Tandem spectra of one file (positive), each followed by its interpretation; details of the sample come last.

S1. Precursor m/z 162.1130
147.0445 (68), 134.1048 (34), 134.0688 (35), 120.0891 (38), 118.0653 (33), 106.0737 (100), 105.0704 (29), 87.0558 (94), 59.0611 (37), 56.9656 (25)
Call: Composition C7H16NO3+; not identified further. Some main peaks are unassigned, so the spectrum may be mixed. Retention time: 190 s.

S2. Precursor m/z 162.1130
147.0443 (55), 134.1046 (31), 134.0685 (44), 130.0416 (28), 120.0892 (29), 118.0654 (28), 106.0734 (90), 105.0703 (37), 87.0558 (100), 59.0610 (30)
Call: Composition C7H16NO3+; not identified further. Some main peaks are unassigned, so the spectrum may be mixed. Retention time: 189 s.

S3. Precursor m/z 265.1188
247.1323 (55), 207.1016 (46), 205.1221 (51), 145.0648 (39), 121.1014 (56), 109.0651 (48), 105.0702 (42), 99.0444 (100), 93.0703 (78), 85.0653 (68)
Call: Phenylacetylglutamine, NC(=O)CCC(NC(=O)Cc1ccccc1)C(=O)O; C13H16N2O4, [M+H]+. No standard was run. Class: Carboxylic acids and derivatives. This scan alone may not settle the call. Retention time: 191 s.
Chance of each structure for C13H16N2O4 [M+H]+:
  Phenylacetylglutamine, NC(=O)CCC(NC(=O)Cc1ccccc1)C(=O)O, p=0.93
  none of these, p=0.07
Peaks:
  85.0653: C5H9O+
  93.0703: C7H9+ from *Cc1ccccc1
  99.0444: C5H7O2+
  105.0702: C8H9+
  109.0651: C7H9O+
  145.0648: C10H9O+
  207.1016: C12H15O3+ (CH2N2O lost)

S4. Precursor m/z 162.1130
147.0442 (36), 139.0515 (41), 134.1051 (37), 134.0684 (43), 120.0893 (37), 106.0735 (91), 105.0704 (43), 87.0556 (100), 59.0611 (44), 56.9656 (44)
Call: Best ion formula, uncertain: C7H16NO3+. Some main peaks are unassigned, so the spectrum may be mixed. Retention time: 190 s.

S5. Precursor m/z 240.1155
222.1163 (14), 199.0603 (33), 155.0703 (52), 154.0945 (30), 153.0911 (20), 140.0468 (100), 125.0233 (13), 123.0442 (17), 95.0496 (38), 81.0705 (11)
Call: Low-mass fragments fit 81.0705 C6H9+. Retention time: 191 s.

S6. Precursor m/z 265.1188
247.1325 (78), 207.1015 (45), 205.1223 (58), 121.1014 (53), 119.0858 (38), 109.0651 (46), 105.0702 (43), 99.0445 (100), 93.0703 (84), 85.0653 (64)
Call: Phenylacetylglutamine, NC(=O)CCC(NC(=O)Cc1ccccc1)C(=O)O; C13H16N2O4, [M+H]+. No standard was run. Class: Carboxylic acids and derivatives. This scan alone may not settle the call. Retention time: 190 s.
Chance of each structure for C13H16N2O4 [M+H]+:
  Phenylacetylglutamine, NC(=O)CCC(NC(=O)Cc1ccccc1)C(=O)O, p=0.93
  none of these, p=0.07
Peaks:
  85.0653: C5H9O+
  93.0703: C7H9+ from *Cc1ccccc1
  99.0445: C5H7O2+
  105.0702: C8H9+
  109.0651: C7H9O+
  119.0858: C9H11+
  207.1015: C12H15O3+ (CH2N2O lost)

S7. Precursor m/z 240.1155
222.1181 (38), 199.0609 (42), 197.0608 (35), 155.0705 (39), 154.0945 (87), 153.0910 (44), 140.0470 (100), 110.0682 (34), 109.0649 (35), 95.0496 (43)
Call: Unassigned. Retention time: 190 s.

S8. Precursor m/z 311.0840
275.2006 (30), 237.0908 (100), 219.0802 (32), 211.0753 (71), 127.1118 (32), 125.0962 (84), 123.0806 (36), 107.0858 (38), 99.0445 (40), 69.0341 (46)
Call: Ranked ion formulas (unconfirmed): C18H16O3P+ (79% of fragment height); C19H16ClO2+ (79% of fragment height). Low-mass fragments fit 107.0858 C8H11+, 69.0341 C4H5O+. Retention time: 191 s.

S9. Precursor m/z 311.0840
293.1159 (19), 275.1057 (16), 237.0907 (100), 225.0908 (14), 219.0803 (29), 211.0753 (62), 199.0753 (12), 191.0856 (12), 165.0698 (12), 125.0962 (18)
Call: Ranked ion formulas (unconfirmed): C18H16O3P+ (82% of fragment height); C19H16ClO2+ (83% of fragment height). Neutral losses: HCl to 275.1057. Retention time: 189 s.

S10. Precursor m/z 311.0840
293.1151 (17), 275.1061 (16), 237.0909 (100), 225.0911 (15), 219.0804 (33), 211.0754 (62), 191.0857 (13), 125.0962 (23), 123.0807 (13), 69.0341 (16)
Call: Ranked ion formulas (unconfirmed): C18H16O3P+ (86% of fragment height); C19H16ClO2+ (88% of fragment height). Neutral losses: HCl to 275.1061. Low-mass fragments fit 69.0341 C4H5O+. Retention time: 190 s.

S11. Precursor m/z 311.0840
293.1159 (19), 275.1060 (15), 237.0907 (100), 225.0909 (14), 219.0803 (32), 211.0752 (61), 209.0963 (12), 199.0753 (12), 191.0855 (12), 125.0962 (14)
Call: Ranked ion formulas (unconfirmed): C19H16ClO2+ (87% of fragment height); C18H16O3P+ (86% of fragment height). Neutral losses: HCl to 275.1060. Retention time: 190 s.

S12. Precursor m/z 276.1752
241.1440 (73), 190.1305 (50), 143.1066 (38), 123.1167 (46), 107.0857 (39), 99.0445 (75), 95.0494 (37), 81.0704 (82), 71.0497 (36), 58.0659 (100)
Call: Best ion formula, uncertain: C20H22N+. This spectrum alone may not be enough to confirm it. Retention time: 189 s.

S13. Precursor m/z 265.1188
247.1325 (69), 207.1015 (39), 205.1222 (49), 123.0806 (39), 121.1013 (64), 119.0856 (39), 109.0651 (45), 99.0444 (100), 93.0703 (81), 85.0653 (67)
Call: Phenylacetylglutamine, NC(=O)CCC(NC(=O)Cc1ccccc1)C(=O)O; C13H16N2O4, [M+H]+. No standard was run. Class: Carboxylic acids and derivatives. This scan alone may not settle the call. Retention time: 190 s.
Chance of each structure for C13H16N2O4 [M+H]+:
  Phenylacetylglutamine, NC(=O)CCC(NC(=O)Cc1ccccc1)C(=O)O, p=0.93
  none of these, p=0.07
Peaks:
  85.0653: C5H9O+
  93.0703: C7H9+ from *Cc1ccccc1
  99.0444: C5H7O2+
  109.0651: C7H9O+
  119.0856: C9H11+
  123.0806: C8H11O+
  207.1015: C12H15O3+ (CH2N2O lost)

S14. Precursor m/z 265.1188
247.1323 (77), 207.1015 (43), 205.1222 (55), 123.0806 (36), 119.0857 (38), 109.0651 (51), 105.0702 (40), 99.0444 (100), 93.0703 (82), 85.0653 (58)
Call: Phenylacetylglutamine, NC(=O)CCC(NC(=O)Cc1ccccc1)C(=O)O; C13H16N2O4, [M+H]+. No standard was run. Class: Carboxylic acids and derivatives. This scan alone may not settle the call. Retention time: 189 s.
Chance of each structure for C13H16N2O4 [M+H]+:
  Phenylacetylglutamine, NC(=O)CCC(NC(=O)Cc1ccccc1)C(=O)O, p=0.93
  none of these, p=0.07
Peaks:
  85.0653: C5H9O+
  93.0703: C7H9+ from *Cc1ccccc1
  99.0444: C5H7O2+
  105.0702: C8H9+
  109.0651: C7H9O+
  119.0857: C9H11+
  123.0806: C8H11O+
  207.1015: C12H15O3+ (CH2N2O lost)

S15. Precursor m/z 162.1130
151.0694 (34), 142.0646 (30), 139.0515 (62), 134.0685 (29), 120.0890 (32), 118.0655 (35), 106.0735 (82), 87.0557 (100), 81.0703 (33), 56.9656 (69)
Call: Best ion formula, uncertain: C7H16NO3+. Some main peaks are unassigned, so the spectrum may be mixed. Retention time: 191 s.

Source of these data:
Source given for the study: chemicals
Acquired on: Q Exactive Plus
Setting: Bench surface
Material: carnitine
Dose: 0.1 uM
Time: 45 min
Data set: Swabbing Project Massive Documents data
